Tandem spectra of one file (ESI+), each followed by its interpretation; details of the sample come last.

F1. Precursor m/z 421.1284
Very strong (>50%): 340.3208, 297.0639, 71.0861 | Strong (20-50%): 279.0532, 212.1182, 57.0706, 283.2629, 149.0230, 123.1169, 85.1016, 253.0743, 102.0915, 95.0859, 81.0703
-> Low-mass fragments fit 123.1169 C9H15+, 102.0915 C5H12NO+, 95.0859 C7H11+, 85.1016 C6H13+, 81.0703 C6H9+, 71.0861 C5H11+. No formula scored well. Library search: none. RT 30.3 min.

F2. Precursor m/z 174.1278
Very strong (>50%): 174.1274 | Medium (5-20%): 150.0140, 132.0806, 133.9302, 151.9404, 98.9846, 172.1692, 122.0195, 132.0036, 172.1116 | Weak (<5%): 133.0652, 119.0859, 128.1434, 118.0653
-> Ion formula probably C12H16N+. May be an in-source fragment. RT 30.3 min.

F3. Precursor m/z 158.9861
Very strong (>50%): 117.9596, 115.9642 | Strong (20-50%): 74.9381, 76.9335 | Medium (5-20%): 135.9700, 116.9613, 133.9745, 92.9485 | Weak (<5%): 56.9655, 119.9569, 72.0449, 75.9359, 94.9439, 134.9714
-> Reads as inorganic or metal-containing ion. Estimated probability 0.80. RT 30.3 min.

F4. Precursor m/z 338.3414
Very strong (>50%): 97.1015 [C7H13+], 83.0860 [C6H11+], 69.0705 [C5H9+], 57.0706 [C4H9+], 95.0858 [C7H11+], 81.0704 [C6H9+] | Strong (20-50%): 71.0861 [C5H11+], 111.1170 [C8H15+], 135.1167 [C10H15+], 109.1013 [C8H13+], 121.1012 [C9H13+], 114.0916 [C6H12NO+], 85.1016 [C6H13+], 149.1322 [C11H17+]
-> Probably FA 22:1 amide, C22H43NO, as [M+H]+. Estimated probability 0.85. RT 30.3 min.

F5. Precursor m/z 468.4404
Very strong (>50%): 368.3516, 89.0601 | Strong (20-50%): 311.2940 [C20H39O2+], 133.0858, 62.0607 [C2H8NO+], 327.2894 [C20H39O3+], 369.3546, 468.4388 [C29H58NO3+ (precursor)], 219.1740 [C15H23O+] | Medium (5-20%): 57.0705 [C4H9+], 71.0859 [C5H11+], 81.0703 [C6H9+], 328.3205 [C20H42NO2+], 102.0914 [C5H12NO+]
-> Ion formula C29H58NO3+; adduct and structure open. Estimated probability 0.95. RT 30.4 min.

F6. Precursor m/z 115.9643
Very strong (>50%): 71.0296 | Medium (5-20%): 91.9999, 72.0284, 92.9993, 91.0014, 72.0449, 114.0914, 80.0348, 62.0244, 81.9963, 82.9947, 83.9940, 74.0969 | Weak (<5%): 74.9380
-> No formula scored well. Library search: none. RT 30.4 min.

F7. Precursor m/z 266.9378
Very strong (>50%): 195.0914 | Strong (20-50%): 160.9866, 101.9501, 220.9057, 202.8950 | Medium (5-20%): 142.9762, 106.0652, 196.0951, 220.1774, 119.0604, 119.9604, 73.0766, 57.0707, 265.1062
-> No formula scored well. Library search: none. RT 30.4 min.

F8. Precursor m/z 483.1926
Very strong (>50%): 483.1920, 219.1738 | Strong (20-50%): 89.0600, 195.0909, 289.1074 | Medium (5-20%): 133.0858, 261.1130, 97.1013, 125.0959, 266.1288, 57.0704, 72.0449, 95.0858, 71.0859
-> Low-mass fragments fit 133.0858 C6H13O3+, 125.0959 C8H13O+, 97.1013 C7H13+, 95.0858 C7H11+, 89.0600 C4H9O2+, 72.0449 C3H6NO+, 71.0859 C5H11+, 57.0704 C4H9+. Possible markers: 133.0858 (polyethylene glycol unit), 89.0600 (polyethylene glycol unit). No formula scored well. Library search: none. RT 30.4 min.

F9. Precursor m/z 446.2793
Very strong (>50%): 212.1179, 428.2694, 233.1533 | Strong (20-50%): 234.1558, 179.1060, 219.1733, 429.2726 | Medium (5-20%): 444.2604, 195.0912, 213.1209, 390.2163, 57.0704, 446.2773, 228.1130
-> Neutral losses: H2O to 428.2694, C4H8 to 390.2163. No formula scored well. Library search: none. RT 30.4 min.

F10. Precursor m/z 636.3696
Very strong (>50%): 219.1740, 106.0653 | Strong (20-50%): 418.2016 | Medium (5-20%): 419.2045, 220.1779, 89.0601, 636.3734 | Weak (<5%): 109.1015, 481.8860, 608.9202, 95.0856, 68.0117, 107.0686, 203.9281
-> Low-mass fragments fit 106.0653 C7H8N+, 89.0601 C4H9O2+. No formula scored well. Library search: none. RT 30.4 min.

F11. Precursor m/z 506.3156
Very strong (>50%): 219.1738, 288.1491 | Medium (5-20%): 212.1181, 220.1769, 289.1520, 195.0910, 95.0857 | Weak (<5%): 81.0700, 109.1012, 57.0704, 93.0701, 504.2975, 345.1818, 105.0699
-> Low-mass fragments fit 95.0857 C7H11+. No formula scored well. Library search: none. RT 30.5 min.

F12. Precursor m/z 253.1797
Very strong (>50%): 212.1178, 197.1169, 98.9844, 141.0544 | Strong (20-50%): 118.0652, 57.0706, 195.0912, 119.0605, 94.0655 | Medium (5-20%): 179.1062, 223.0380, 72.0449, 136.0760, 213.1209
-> C15H25O3+; most likely C15H24O3 as [M+H]+. No structure assigned. Much of the strong signal is not assigned to this ion. RT 30.5 min.

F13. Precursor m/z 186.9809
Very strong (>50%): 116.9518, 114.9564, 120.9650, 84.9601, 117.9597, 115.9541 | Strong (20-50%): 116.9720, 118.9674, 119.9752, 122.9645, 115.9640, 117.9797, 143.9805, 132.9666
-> Reads as inorganic or metal-containing ion. Estimated probability 0.80. RT 30.5 min.

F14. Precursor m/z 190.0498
Very strong (>50%): 149.0231 [C8H5O3+ loss of C2H3N] | Medium (5-20%): 105.9632, 150.0264 | Weak (<5%): 149.9526, 128.0191, 121.0284
-> Ion formula probably C10H8NO3+. Estimated probability 0.53. RT 30.5 min.

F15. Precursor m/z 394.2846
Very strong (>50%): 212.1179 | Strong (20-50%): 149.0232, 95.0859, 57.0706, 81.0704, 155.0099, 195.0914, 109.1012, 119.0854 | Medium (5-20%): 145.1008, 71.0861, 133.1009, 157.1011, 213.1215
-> Low-mass fragments fit 157.1011 C12H13+, 149.0232 C8H5O3+, 133.1009 C10H13+, 119.0854 C9H11+, 109.1012 C8H13+, 95.0859 C7H11+, 81.0704 C6H9+, 71.0861 C5H11+. Possible markers: 149.0232 (phthalate). No formula scored well. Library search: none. RT 30.5 min.

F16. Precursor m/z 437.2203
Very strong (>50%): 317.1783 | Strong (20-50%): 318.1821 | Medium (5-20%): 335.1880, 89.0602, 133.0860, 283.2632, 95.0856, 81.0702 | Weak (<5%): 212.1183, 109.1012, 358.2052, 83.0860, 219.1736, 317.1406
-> Low-mass fragments fit 133.0860 C6H13O3+, 95.0856 C7H11+, 89.0602 C4H9O2+, 81.0702 C6H9+. Candidate ion formulas, none certain: C20H37O8S+ (79% of fragment height). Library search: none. RT 30.6 min.

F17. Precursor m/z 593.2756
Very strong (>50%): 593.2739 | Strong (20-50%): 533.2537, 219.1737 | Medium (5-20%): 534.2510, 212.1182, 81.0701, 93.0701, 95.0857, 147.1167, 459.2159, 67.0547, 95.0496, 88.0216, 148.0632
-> Low-mass fragments fit 147.1167 C11H15+, 95.0857 C7H11+, 95.0496 C6H7O+, 93.0701 C7H9+, 81.0701 C6H9+, 67.0547 C5H7+. No formula scored well. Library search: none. RT 30.6 min.

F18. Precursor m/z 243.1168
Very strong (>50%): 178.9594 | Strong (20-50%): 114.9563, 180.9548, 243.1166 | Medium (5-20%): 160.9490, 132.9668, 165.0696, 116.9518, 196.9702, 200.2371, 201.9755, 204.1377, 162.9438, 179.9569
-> Ion formula C19H15+; adduct and structure open. This scan alone may not settle the call. Much of the strong signal is not assigned to this ion. RT 30.6 min.

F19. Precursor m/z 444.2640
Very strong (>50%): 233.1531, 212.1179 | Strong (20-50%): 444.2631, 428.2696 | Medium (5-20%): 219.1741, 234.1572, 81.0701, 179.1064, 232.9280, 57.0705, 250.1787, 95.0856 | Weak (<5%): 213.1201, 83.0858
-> Candidate ion formulas, none certain: C28H34N3O2+ (70% of fragment height). The first would be C28H33N3O2 as [M+H]+. Assuming C28H34N3O2+: fragments: 233.1531 C15H21O2+, 219.1741 C15H23O+, 212.1179 C13H14N3+, 179.1064 C11H15O2+, 95.0856 C7H11+, 83.0858 C6H11+, 81.0701 C6H9+, 57.0705 C4H9+. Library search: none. RT 30.6 min.

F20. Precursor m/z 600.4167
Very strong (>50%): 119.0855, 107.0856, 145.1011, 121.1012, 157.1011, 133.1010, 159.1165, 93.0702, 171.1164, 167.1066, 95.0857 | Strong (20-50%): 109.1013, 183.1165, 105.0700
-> Low-mass fragments fit 159.1165 C12H15+, 157.1011 C12H13+, 145.1011 C11H13+, 133.1010 C10H13+, 121.1012 C9H13+, 119.0855 C9H11+, 109.1013 C8H13+, 107.0856 C8H11+, 105.0700 C8H9+, 95.0857 C7H11+, 93.0702 C7H9+. No formula scored well. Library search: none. RT 30.7 min.

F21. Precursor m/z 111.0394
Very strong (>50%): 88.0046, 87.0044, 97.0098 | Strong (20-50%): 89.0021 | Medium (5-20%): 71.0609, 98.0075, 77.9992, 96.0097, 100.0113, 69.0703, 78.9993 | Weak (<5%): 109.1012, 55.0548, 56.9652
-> No formula scored well. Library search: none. RT 30.7 min.

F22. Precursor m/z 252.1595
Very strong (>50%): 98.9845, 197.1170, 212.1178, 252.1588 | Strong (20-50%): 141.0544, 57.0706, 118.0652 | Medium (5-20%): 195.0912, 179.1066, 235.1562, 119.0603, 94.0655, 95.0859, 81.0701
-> Low-mass fragments fit 141.0544 C7H9O3+, 118.0652 C8H8N+, 95.0859 C7H11+, 94.0655 C6H8N+, 81.0701 C6H9+. No formula scored well. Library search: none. RT 30.8 min.

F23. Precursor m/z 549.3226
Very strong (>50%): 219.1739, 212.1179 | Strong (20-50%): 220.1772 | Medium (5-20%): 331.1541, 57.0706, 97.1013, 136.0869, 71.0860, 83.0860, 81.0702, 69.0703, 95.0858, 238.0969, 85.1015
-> Low-mass fragments fit 136.0869 C7H10N3+, 97.1013 C7H13+, 95.0858 C7H11+, 85.1015 C6H13+, 83.0860 C6H11+, 81.0702 C6H9+, 71.0860 C5H11+, 69.0703 C5H9+. No formula scored well. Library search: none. RT 30.8 min.

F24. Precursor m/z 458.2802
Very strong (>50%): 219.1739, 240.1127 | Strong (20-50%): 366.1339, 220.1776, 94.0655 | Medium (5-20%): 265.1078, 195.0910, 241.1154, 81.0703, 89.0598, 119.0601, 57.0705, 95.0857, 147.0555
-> Low-mass fragments fit 119.0601 C7H7N2+, 95.0857 C7H11+, 94.0655 C6H8N+, 89.0598 C4H9O2+, 81.0703 C6H9+. No formula scored well. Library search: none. RT 30.8 min.

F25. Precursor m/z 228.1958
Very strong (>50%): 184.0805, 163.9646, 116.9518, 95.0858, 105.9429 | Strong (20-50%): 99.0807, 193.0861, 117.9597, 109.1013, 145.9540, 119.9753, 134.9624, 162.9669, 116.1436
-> Ion formula probably C13H26NO2+. RT 30.8 min.

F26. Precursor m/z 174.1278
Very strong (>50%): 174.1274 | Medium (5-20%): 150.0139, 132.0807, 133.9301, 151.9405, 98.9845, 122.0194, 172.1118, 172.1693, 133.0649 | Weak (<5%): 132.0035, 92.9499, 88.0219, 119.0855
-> Neutral losses: C3H6 to 132.0807. Low-mass fragments fit 172.1118 C12H14N+, 132.0807 C9H10N+, 119.0855 C9H11+. No formula scored well. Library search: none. RT 30.8 min.

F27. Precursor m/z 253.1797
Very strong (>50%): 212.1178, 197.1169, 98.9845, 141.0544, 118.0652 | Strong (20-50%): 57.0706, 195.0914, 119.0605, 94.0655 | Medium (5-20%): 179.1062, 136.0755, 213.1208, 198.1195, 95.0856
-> C15H25O3+; most likely C15H24O3 as [M+H]+. No structure assigned. Much of the strong signal is not assigned to this ion. RT 30.8 min.

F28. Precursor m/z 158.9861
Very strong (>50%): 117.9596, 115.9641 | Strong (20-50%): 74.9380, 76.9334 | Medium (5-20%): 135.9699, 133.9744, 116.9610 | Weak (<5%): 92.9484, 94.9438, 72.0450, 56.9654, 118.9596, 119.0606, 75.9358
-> Reads as inorganic or metal-containing ion. Estimated probability 0.80. RT 30.9 min.

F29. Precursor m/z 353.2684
Very strong (>50%): 219.1740 [C15H23O+], 261.2208 [C18H29O+ loss of C3H8O3], 81.0703 [C6H9+], 253.1580, 95.0858 [C7H11+] | Strong (20-50%): 109.1013 [C8H13+], 67.0548 [C5H7+], 121.1013 [C9H13+], 157.0645 [C11H9O+], 135.1167 [C10H15+], 93.0703 [C7H9+], 107.0858 [C8H11+], 149.1323 [C11H17+], 234.1847
-> A weak lead: MG 18:3, C21H36O4, [M+H]+. Estimated probability 0.60. RT 30.9 min.

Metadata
Organism or sample type: Nelumbo nucifera
Acquired on: Q Exactive
Study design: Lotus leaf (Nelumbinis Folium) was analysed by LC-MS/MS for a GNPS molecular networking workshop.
Run details: method: Q Exactive; material: leaf
Project: Workshop molecular network
Repository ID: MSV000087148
